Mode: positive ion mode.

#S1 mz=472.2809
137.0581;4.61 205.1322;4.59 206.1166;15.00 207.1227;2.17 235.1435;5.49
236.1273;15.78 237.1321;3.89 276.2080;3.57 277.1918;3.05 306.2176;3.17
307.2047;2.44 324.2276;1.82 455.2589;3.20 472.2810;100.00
Best ion formula, uncertain: C26H38N3O5+. Elutes at 2.6 min.
Possible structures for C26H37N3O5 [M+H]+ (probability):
COc1cc(CCC(=O)NCCCN(CCCCN)C(=O)CCc2ccc(O)cc2)ccc1O (in silico), p=0.07
COc1cc(CCC(=O)NCCCCNCCCNC(=O)CCc2ccc(O)cc2)ccc1O (in silico), p=0.03
not listed, p=0.90
Peaks:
137.0581 C6H7N3O+•
205.1322 C12H17N2O+
206.1166 C12H16NO2+
235.1435 C13H19N2O2+
236.1273 C13H18NO3+
276.2080 C16H26N3O+
277.1918 C16H25N2O2+
306.2176 C17H28N3O2+
307.2047 C22H27O+
324.2276 C17H30N3O3+
472.2810 C26H38N3O5+ precursor

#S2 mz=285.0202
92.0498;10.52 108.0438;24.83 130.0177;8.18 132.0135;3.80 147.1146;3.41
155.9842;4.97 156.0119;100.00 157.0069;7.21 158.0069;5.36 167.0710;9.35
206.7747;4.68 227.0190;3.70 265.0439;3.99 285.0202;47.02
Likely Sulfachloropyridazine, Nc1ccc(S(=O)(=O)Nc2ccc(Cl)nn2)cc1 (C10H9ClN4O2S, [M+H]+). Likely class: Benzene and substituted derivatives. Elutes at 2.5 min.
Possible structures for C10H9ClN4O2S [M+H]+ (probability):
Sulfachloropyridazine, Nc1ccc(S(=O)(=O)Nc2ccc(Cl)nn2)cc1, p=0.85
Sulfaclozine, Nc1ccc(S(=O)(=O)Nc2cncc(Cl)n2)cc1, p=0.04
not listed, p=0.11
Peaks:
92.0498 C6H6N+
108.0438 C6H6NO+
155.9842 C6H3ClNO2+
156.0119 C6H6NO2S+
157.0069 C5H5N2O2S+
285.0202 C10H10ClN4O2S+ precursor

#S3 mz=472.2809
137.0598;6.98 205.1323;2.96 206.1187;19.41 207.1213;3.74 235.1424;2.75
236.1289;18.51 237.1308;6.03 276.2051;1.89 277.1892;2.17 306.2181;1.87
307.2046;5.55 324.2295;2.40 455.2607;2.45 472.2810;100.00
Best ion formula, uncertain: C26H38N3O5+. Elutes at 2.7 min.
Possible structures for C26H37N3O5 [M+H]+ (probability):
COc1cc(CCC(=O)NCCCN(CCCCN)C(=O)CCc2ccc(O)cc2)ccc1O (in silico), p=0.07
COc1cc(CCC(=O)NCCCCNCCCNC(=O)CCc2ccc(O)cc2)ccc1O (in silico), p=0.03
not listed, p=0.90
Peaks:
137.0598 C8H9O2+
205.1323 C12H17N2O+
206.1187 C12H16NO2+
236.1289 C13H18NO3+
306.2181 C17H28N3O2+
307.2046 C22H27O+
472.2810 C26H38N3O5+ precursor

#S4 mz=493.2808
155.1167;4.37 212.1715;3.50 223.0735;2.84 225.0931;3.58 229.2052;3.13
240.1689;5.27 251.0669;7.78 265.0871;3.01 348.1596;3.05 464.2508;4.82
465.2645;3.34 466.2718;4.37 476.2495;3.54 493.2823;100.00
Ion formula C28H37N4O4+; adduct and structure open. A better scan would help confirm this. Elutes at 2.5 min.

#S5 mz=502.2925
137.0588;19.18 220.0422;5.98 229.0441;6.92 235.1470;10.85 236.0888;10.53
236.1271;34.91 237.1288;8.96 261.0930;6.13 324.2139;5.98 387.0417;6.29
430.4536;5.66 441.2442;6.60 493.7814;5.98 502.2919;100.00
Best ion formula, uncertain: C27H40N3O6+. A better scan would help confirm this. Elutes at 2.7 min.
Peaks:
137.0588 C8H9O2+
229.0441 C8H9N2O6+
235.1470 C18H19+
236.0888 C7H14N3O6+
236.1271 C13H18NO3+
324.2139 C13H30N3O6+
502.2919 C27H40N3O6+ precursor

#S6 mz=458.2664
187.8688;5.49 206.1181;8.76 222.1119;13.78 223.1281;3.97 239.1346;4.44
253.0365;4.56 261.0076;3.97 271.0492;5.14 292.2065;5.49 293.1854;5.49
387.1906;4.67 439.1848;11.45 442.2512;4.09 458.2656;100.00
Best ion formula, uncertain: C25H36N3O5+. A better scan would help confirm this. Elutes at 2.4 min.

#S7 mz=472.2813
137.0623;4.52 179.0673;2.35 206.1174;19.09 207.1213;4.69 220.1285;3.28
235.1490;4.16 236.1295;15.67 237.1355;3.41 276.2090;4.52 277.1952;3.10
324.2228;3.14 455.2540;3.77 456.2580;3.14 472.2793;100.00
Likely formula C26H37N3O5 ([M+H]+, ion C26H38N3O5+). Likely class: Phenols. A better scan would help confirm this. Elutes at 2.6 min.
Peaks:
179.0673 C5H11N2O5+
206.1174 C12H16NO2+
220.1285 C8H18N3O4+
235.1490 C18H19+
236.1295 C13H18NO3+
276.2090 C18H28O2+•
277.1952 C21H25+
455.2540 C26H35N2O5+
472.2793 C26H38N3O5+ precursor

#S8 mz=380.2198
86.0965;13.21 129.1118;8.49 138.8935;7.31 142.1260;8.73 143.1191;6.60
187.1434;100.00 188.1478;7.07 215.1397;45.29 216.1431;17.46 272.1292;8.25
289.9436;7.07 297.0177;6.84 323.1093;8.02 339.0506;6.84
Likely formula C19H29N3O5 ([M+H]+, ion C19H30N3O5+). A better scan would help confirm this. Elutes at 2.6 min.
Possible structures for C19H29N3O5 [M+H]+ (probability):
Thr-Ile-Phe, CCC(C)C(NC(=O)C(N)C(C)O)C(=O)NC(Cc1ccccc1)C(=O)O, p=0.14
Thr-Leu-Phe, CC(C)CC(NC(=O)C(N)C(C)O)C(=O)NC(Cc1ccccc1)C(=O)O, p=0.06
Ile-Thr-Phe, CCC(C)C(N)C(=O)NC(C(=O)NC(Cc1ccccc1)C(=O)O)C(C)O, p=0.03
not listed, p=0.77
Peaks:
86.0965 C5H12N+
187.1434 C9H19N2O2+
215.1397 C10H19N2O3+
272.1292 C16H18NO3+

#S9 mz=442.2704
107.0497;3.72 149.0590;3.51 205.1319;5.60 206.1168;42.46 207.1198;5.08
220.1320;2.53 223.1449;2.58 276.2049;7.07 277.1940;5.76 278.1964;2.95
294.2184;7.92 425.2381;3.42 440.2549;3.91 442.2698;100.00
Likely formula C25H35N3O4 ([M+H]+, ion C25H36N3O4+). Likely class: Phenols. Elutes at 2.5 min.
Possible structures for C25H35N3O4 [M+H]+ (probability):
NCCCCN(CCCNC(=O)CCc1ccc(O)cc1)C(=O)CCc1ccc(O)cc1 (in silico), p=0.11
O=C(CCc1ccc(O)cc1)NCCCCNCCCNC(=O)CCc1ccc(O)cc1 (in silico), p=0.05
not listed, p=0.84
Peaks:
107.0497 C7H7O+
149.0590 C9H9O2+
206.1168 C12H16NO2+
220.1320 C13H18NO2+
223.1449 C12H19N2O2+
277.1940 C21H25+
294.2184 C16H28N3O2+
442.2698 C25H36N3O4+ precursor

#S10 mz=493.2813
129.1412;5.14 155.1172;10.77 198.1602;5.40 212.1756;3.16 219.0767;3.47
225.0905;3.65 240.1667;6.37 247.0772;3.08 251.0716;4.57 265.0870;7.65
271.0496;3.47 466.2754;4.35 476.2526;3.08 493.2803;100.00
Tentatively O=C1C2c3cc(ccc3OC2c2ccc(O)cc2)C2CC(O)=NCCCN1CCCCNCCCN2 or a related isomer (C28H36N4O4, [M+H]+). A better scan would help confirm this. Elutes at 2.4 min.
Possible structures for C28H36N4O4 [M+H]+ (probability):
O=C1C2c3cc(ccc3OC2c2ccc(O)cc2)C2CC(O)=NCCCN1CCCCNCCCN2, p=0.34
O=C1CC2NCCCNCCCCN(CCCN1)C(=O)C1c3c(cccc32)OC1c1ccc(O)cc1, p=0.10
O=C1CC2NCCCNCCCCN(CCCN1)C(=O)C=Cc1ccc(O)c(c1)Oc1ccc2cc1, p=0.05
not listed, p=0.51
Peaks:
155.1172 C8H15N2O+
198.1602 C10H20N3O+
212.1756 C11H22N3O+
219.0767 C11H11N2O3+
225.0905 C15H13O2+
251.0716 C16H11O3+
265.0870 C17H13O3+
476.2526 C28H34N3O4+
493.2803 C28H37N4O4+ precursor

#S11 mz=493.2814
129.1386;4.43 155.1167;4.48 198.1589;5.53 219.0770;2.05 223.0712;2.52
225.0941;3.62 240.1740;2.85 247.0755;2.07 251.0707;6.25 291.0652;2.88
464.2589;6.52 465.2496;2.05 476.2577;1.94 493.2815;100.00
Ion formula C28H37N4O4+; adduct and structure open. A better scan would help confirm this. Elutes at 2.4 min.
Peaks:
129.1386 C7H17N2+
198.1589 C10H20N3O+
219.0770 C11H11N2O3+
223.0712 C10H11N2O4+
240.1740 C17H22N+
247.0755 C17H11O2+
251.0707 C16H11O3+
291.0652 C18H11O4+
465.2496 C26H33N4O4+
493.2815 C28H37N4O4+ precursor

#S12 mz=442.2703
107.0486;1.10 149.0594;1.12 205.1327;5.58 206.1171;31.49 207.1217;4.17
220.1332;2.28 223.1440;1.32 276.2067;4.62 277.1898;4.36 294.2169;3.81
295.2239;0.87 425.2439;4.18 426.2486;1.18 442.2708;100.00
Likely formula C25H35N3O4 ([M+H]+, ion C25H36N3O4+). Likely class: Phenols. Elutes at 2.6 min.
Possible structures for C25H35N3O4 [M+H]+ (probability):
NCCCCN(CCCNC(=O)CCc1ccc(O)cc1)C(=O)CCc1ccc(O)cc1 (in silico), p=0.11
O=C(CCc1ccc(O)cc1)NCCCCNCCCNC(=O)CCc1ccc(O)cc1 (in silico), p=0.05
not listed, p=0.84
Peaks:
205.1327 C12H17N2O+
206.1171 C12H16NO2+
220.1332 C13H18NO2+
223.1440 C12H19N2O2+
276.2067 C16H26N3O+
277.1898 C16H25N2O2+
294.2169 C16H28N3O2+
425.2439 C25H33N2O4+
442.2708 C25H36N3O4+ precursor

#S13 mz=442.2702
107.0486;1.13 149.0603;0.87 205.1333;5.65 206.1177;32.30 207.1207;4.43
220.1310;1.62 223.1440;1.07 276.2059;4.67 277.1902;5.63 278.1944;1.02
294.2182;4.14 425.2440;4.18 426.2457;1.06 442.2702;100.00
Likely formula C25H35N3O4 ([M+H]+, ion C25H36N3O4+). Likely class: Phenols. Elutes at 2.6 min.
Possible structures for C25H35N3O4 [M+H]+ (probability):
NCCCCN(CCCNC(=O)CCc1ccc(O)cc1)C(=O)CCc1ccc(O)cc1 (in silico), p=0.11
O=C(CCc1ccc(O)cc1)NCCCCNCCCNC(=O)CCc1ccc(O)cc1 (in silico), p=0.05
not listed, p=0.84
Peaks:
205.1333 C12H17N2O+
206.1177 C12H16NO2+
276.2059 C16H26N3O+
277.1902 C16H25N2O2+
294.2182 C16H28N3O2+
425.2440 C25H33N2O4+
442.2702 C25H36N3O4+ precursor

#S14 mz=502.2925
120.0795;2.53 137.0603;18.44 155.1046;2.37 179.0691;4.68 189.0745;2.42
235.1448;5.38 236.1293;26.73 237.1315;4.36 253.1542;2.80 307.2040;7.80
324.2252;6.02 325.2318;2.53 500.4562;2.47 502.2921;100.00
Best ion formula, uncertain: C27H40N3O6+. A better scan would help confirm this. Elutes at 2.7 min.
Peaks:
137.0603 C8H9O2+
235.1448 C13H19N2O2+
236.1293 C13H18NO3+
253.1542 C13H21N2O3+
325.2318 C14H33N2O6+
502.2921 C27H40N3O6+ precursor

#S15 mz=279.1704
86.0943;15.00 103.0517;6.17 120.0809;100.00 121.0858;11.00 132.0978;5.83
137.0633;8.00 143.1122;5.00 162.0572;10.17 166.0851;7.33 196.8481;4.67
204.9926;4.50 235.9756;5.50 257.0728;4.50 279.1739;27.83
Tentatively Phenylalanylisoleucine, CCC(C)C(NC(=O)C(N)Cc1ccccc1)C(=O)O or a related isomer (C15H22N2O3, [M+H]+). Likely class: Carboxylic acids and derivatives. A better scan would help confirm this. Elutes at 2.5 min.
Peaks:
120.0809 C8H10N+

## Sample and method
Organism or sample type: Homo sapiens
MS platform: impact
Study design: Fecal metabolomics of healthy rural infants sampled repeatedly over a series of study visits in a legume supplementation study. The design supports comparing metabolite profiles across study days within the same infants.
Material: feces
Method: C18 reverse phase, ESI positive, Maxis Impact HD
Time: day 6
Clinical group: healthy
Extract: ethanol-water (9:1)
Study: Malawi Legume Study
